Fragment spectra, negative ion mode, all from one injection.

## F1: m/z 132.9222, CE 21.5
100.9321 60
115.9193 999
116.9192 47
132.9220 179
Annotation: Reads as inorganic or metal-containing ion. A better scan would help confirm this. RT = 2033 s

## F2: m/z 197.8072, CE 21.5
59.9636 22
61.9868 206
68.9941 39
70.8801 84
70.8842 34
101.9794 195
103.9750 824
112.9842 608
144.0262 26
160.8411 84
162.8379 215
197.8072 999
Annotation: Reads as inorganic or metal-containing ion. The spectrum may be mixed. RT = 2033 s

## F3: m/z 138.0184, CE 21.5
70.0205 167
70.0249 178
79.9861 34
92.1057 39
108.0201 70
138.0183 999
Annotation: Reads as inorganic or metal-containing ion. A better scan would help confirm this. RT = 2034 s

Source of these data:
Source: Solanum lycopersicum
Acquired on: Thermo Q Exactive Plus Orbitrap
Method: C30 reversed phase, negative mode
Material: roots
Treatment: hypoxia (48 h waterlogging)
Strain: Moneymaker
Extract: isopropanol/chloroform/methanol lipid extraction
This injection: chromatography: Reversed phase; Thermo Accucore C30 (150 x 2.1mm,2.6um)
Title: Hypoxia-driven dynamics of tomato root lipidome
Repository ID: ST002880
